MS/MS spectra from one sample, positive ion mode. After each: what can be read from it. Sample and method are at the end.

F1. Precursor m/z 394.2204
[169.1002, 1037](C13H13+) [171.1161, 2654](C13H15+) [197.0955, 870](C14H13O+) [199.1102, 3411](C14H15O+) [211.1115, 839](C15H15O+) [211.1476, 986](C16H19+) [213.1264, 2052](C15H17O+) [225.1268, 1105] [239.1422, 2656] [241.1211, 10000] [241.1585, 966](C17H21O+) [281.1522, 4124](C19H21O2+) [283.1679, 939](C19H23O2+) [299.1260, 2479](C18H19O4+) [299.1591, 1262] [313.1778, 2172](C20H25O3+) [331.1510, 967] [331.1873, 1006] [341.1737, 2250](C21H25O4+) [359.1458, 1112] [359.1839, 3760](C21H27O5+) [377.1954, 1152](C21H29O6+)
Result: Ion formula probably C21H32NO6+. (p = 0.81). RT 7.6 min.

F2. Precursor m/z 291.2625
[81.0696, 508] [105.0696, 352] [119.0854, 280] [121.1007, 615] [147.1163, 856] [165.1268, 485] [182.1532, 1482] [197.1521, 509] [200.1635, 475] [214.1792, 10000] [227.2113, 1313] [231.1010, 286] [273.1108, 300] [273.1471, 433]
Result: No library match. Tentative formulas, best first: C15H35N2O3+, score 0.20. Fragments with one fitting formula: 81.0696 C6H9+. RT 7.6 min.

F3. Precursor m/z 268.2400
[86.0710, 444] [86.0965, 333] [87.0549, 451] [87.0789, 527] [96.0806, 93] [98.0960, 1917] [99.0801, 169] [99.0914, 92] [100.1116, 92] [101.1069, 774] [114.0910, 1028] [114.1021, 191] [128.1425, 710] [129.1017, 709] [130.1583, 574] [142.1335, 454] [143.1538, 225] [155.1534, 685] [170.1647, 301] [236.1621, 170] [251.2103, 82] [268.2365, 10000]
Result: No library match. No formula scored well. Fragments with one fitting formula: 142.1335 C7H16N3+, 99.0801 C6H11O+, 86.0965 C5H12N+, 86.0710 C3H8N3+. Often a marker: 86.0965 (leucine or isoleucine immonium); isomers are possible. RT 7.6 min.

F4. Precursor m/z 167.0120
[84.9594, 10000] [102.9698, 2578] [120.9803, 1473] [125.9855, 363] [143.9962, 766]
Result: Reads as inorganic or metal-containing ion. (p = 0.80). RT 7.7 min.

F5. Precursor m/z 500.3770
[99.0800, 497](C6H11O+) [101.0957, 257] [115.0748, 1354](C6H11O2+) [117.0905, 10000](C6H13O2+) [175.1323, 4453](C9H19O3+) [233.1740, 1434](C12H25O4+) [447.3432, 260] [483.3513, 812](C24H51O9+)
Result: [M+NH4]+ of C24H50O9, probably PPG (8), CC(O)COC(C)COC(C)COC(C)COC(C)COC(C)COC(C)COC(C)CO. Likely class: Organooxygen compounds. (p = 0.77). RT 7.7 min.
Ranked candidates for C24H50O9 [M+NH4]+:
- PPG (8), CC(O)COC(C)COC(C)COC(C)COC(C)COC(C)COC(C)COC(C)CO: 0.77
- OCCCOCCCOCCCOCCCOCCCOCCCOCCCOCCCO: 0.05
- CC(O)COC(C)COC(C)COC(C)COCC(C)OCC(C)OCC(C)OCC(C)O: 0.04
- not listed: 0.14

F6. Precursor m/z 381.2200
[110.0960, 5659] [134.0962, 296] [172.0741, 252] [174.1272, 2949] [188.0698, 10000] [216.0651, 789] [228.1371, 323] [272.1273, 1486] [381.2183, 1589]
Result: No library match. No formula scored well. Fragments with one fitting formula: 174.1272 C12H16N+, 110.0960 C7H12N+. RT 7.8 min.

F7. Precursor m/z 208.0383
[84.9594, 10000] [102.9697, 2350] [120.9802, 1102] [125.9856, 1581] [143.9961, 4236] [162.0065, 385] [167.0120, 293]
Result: Probably not a sample metabolite as such: calcium adduct ion, CaC7H10N3O2+. (p = 0.80). RT 7.9 min.

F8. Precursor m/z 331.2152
[97.0642, 72] [101.0525, 64] [119.0847, 89] [134.0957, 2107](C9H12N+) [159.9290, 76] [174.1267, 476](C12H16N+) [197.1315, 77] [198.1271, 532](C14H16N+) [201.1257, 108] [225.1284, 87] [238.1582, 2534](C17H20N+) [239.1065, 75] [239.1423, 97] [243.1377, 80] [248.1240, 88] [253.1209, 93] [271.1318, 111] [275.1528, 319](C19H19N2+) [285.1844, 98] [313.1422, 100] [313.1772, 128] [331.2154, 10000](C23H27N2+ (precursor))
Result: Likely formula C23H26N2 ([M+H]+, ion C23H27N2+). (p = 0.87). RT 8.0 min.

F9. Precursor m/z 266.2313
[97.1009, 486](C7H13+) [101.0960, 351] [115.1114, 9365](C7H15O+) [117.0906, 4749](C6H13O2+) [121.0278, 246] [126.9614, 227] [149.0592, 1285] [173.1530, 10000](C10H21O2+) [175.0756, 298] [189.0894, 377] [189.1268, 273] [203.1426, 410] [216.1116, 232] [231.1382, 462] [249.1118, 1088] [249.1484, 930] [249.2049, 5615](C13H29O4+)
Result: [M+NH4]+ of C13H28O4; best candidate, uncertain: Tri(propylene glycol) butyl ether, CCCCOCC(C)OCC(C)OCC(C)O. Likely class: Organooxygen compounds. (p = 0.70). RT 8.0 min.
Ranked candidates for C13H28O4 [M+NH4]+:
- Tri(propylene glycol) butyl ether, CCCCOCC(C)OCC(C)OCC(C)O: 0.70
- 3-[3-(3-butoxypropoxy)propoxy]propan-1-ol, CCCCOCCCOCCCOCCCO: 0.08
- not listed: 0.22

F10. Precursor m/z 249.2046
[84.9595, 686] [97.1009, 759](C7H13+) [101.0959, 659](C6H13O+) [115.1113, 10000](C7H15O+) [117.0905, 6484](C6H13O2+) [121.0280, 1879] [133.1004, 290] [147.0798, 668] [149.0592, 8345] [157.1002, 327] [161.0953, 353] [171.1165, 306] [173.1530, 7129](C10H21O2+) [175.0744, 759] [175.1115, 1185] [175.1469, 609] [189.0903, 1606] [189.1264, 1132] [203.1056, 798] [203.1423, 767] [217.1215, 318] [231.1372, 1223]
Result: Likely formula C13H28O4 ([M+H]+, ion C13H29O4+). Likely class: Organooxygen compounds. (p = 0.80). RT 8.0 min.

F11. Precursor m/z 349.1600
[95.0848, 447](C7H11+) [109.0646, 461](C7H9O+) [123.1166, 701](C9H15+) [173.0954, 617](C12H13O+) [187.0748, 1318](C12H11O2+) [201.0896, 568] [229.0845, 717](C14H13O3+) [229.1214, 1353](C15H17O2+) [243.1009, 578](C15H15O3+) [243.1373, 598](C16H19O2+) [257.1174, 641] [257.1523, 502](C17H21O2+) [261.1111, 623](C15H17O4+) [271.1303, 1387](C15H20NaO3+) [275.1630, 595](C17H23O3+) [285.1495, 536] [289.1431, 1292](C17H21O4+) [313.1784, 602] [317.1358, 772](C16H22NaO5+) [331.1520, 2749] [331.1884, 750] [349.1609, 10000](C17H26NaO6+ (precursor))
Result: Ion formula probably C17H26NaO6+. (p = 0.59). RT 8.1 min.

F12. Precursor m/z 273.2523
[81.0697, 1375](C6H9+) [83.0853, 1145](C6H11+) [93.0695, 432](C7H9+) [95.0852, 3408](C7H11+) [97.0644, 388] [97.1009, 1022](C7H13+) [107.0852, 917](C8H11+) [109.1007, 2571](C8H13+) [111.0800, 570](C7H11O+) [119.0850, 1167](C9H11+) [133.1007, 919](C10H13+) [135.1165, 345] [141.0905, 345] [147.1169, 452](C11H15+) [149.1313, 429](C11H17+) [151.1472, 345] [175.1474, 4888] [193.1582, 3950] [211.1684, 1881] [228.1950, 10000](C13H26NO2+) [229.1786, 398] [255.1370, 370]
Result: Ion formula probably C15H33N2O2+. Another ion of the same compound would help confirm this. (p = 0.71). RT 8.1 min.

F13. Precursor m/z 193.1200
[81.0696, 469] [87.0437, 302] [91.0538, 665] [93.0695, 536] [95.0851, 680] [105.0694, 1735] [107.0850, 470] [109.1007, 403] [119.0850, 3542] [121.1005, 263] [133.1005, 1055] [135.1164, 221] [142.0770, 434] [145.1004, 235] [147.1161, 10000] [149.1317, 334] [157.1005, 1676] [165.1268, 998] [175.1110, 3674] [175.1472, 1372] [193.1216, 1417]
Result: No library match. No formula scored well. Fragments with one fitting formula: 165.1268 C11H17O+, 147.1161 C11H15+, 133.1005 C10H13+, 119.0850 C9H11+, 105.0694 C8H9+, 95.0851 C7H11+, 93.0695 C7H9+, 91.0538 C7H7+. RT 8.2 min.

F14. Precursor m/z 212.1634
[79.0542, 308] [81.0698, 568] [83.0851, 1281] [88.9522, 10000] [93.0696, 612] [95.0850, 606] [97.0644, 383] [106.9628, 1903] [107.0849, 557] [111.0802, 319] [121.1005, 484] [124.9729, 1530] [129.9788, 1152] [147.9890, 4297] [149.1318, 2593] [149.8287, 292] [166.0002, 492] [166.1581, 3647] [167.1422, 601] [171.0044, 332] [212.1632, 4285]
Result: Composition C12H22NO2+; not identified further. A better scan would help confirm this. Much of the strong signal is not assigned to this ion. RT 8.3 min.

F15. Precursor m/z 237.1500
[83.0854, 807](C6H11+) [93.0696, 1464](C7H9+) [107.0851, 1235](C8H11+) [109.0644, 1150](C7H9O+) [111.0800, 823](C7H11O+) [121.0643, 971](C8H9O+) [121.1008, 875](C9H13+) [125.0592, 820](C7H9O2+) [135.0801, 958](C9H11O+) [139.0748, 980](C8H11O2+) [153.0364, 1149] [159.1165, 1119](C12H15+) [163.0748, 8438](C10H11O2+) [163.1110, 1572](C11H15O+) [165.0908, 998](C10H13O2+) [177.1265, 1503](C12H17O+) [181.0851, 911](C10H13O3+) [191.1417, 1407](C13H19O+) [199.0954, 1804] [205.1207, 1312](C13H17O2+) [219.1373, 1830](C14H19O2+) [237.1478, 10000](C14H21O3+ (precursor))
Result: Likely formula C14H20O3 ([M+H]+, ion C14H21O3+). (p = 0.73). RT 8.3 min.

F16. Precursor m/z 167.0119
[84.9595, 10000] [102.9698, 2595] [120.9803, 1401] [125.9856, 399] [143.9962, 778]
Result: Reads as inorganic or metal-containing ion. (p = 0.80). RT 8.3 min.

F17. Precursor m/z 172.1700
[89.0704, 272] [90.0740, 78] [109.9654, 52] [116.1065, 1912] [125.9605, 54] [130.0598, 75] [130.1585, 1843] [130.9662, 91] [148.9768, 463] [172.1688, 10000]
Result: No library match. No formula scored well. Precursor loses C2H2O to 130.1585. Fragments with one fitting formula: 130.1585 C8H20N+, 116.1065 C6H14NO+. RT 8.3 min.

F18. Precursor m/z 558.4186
[108.0864, 224] [115.0749, 1432](C6H11O2+) [117.0905, 10000](C6H13O2+) [117.9848, 284] [159.9211, 257] [175.1322, 3396](C9H19O3+) [233.1732, 1498](C12H25O4+) [291.2139, 317] [420.5075, 334] [449.1405, 524]
Result: [M+NH4]+ of C27H56O10; best candidate, uncertain: PPG (9), CC(O)COC(C)COC(C)COC(C)COC(C)COC(C)COC(C)COC(C)COC(C)CO. Likely class: Organooxygen compounds. (p = 0.66). RT 8.4 min.
Ranked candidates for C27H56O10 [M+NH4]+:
- PPG (9), CC(O)COC(C)COC(C)COC(C)COC(C)COC(C)COC(C)COC(C)COC(C)CO: 0.66
- not listed: 0.34

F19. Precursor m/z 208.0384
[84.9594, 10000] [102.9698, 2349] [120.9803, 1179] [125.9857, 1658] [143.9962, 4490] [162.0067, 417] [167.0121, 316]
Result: Probably not a sample metabolite as such: calcium adduct ion, CaC7H10N3O2+. (p = 0.80). RT 8.4 min.

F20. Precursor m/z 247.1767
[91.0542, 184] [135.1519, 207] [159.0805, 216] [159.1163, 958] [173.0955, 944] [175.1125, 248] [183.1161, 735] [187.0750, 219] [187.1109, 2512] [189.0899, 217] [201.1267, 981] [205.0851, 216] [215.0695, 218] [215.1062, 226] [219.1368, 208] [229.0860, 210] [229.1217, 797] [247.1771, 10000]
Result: Composition C13H24N2NaO+; not identified further. Another ion of the same compound would help confirm this. RT 8.5 min.

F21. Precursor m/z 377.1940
[94.0000, 512] [105.0694, 960](C8H9+) [121.0643, 1189](C8H9O+) [121.1003, 835](C9H13+) [133.0642, 10000](C9H9O+) [135.0797, 2649](C9H11O+) [145.0642, 8882](C10H9O+) [147.0799, 3247](C10H11O+) [163.0747, 852](C10H11O2+) [191.7753, 554] [271.1683, 671](C18H23O2+) [299.1232, 858] [359.2111, 8784] [377.1945, 5713](C21H29O6+ (precursor))
Result: Likely formula C21H28O6 ([M+H]+, ion C21H29O6+). (p = 0.74). RT 8.5 min.

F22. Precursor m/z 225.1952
[83.0853, 473](C6H11+) [95.0852, 290](C7H11+) [100.1116, 3550](C6H14N+) [105.0693, 281](C8H9+) [119.0849, 905](C9H11+) [133.1009, 167](C10H13+) [143.1172, 688](C7H15N2O+) [147.1161, 3862](C11H15+) [149.0246, 182] [157.1005, 496] [161.1316, 351](C12H17+) [163.0398, 257] [165.1267, 934](C11H17O+) [167.9905, 272] [168.9961, 428] [175.1109, 3213] [182.0056, 152] [183.0118, 342] [189.1263, 135] [193.1213, 3252] [207.1371, 350] [225.1952, 10000](C13H25N2O+ (precursor))
Result: [M+H]+ of C13H24N2O; best candidate, uncertain: Dicyclohexylurea, O=C(NC1CCCCC1)NC1CCCCC1. A better scan would help confirm this. (p = 0.54). RT 8.5 min.
Ranked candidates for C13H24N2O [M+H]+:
- Dicyclohexylurea, O=C(NC1CCCCC1)NC1CCCCC1: 0.54
- not listed: 0.46

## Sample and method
Source given for the study: environmental samples
MS platform: Q Exactive
Material: soil dissolved organic matter
Extract: solid phase extraction (PPL), methanol
Method: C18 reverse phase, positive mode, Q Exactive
Setting: Amazon rain-forest soil
Study: Soil DOM
Tags: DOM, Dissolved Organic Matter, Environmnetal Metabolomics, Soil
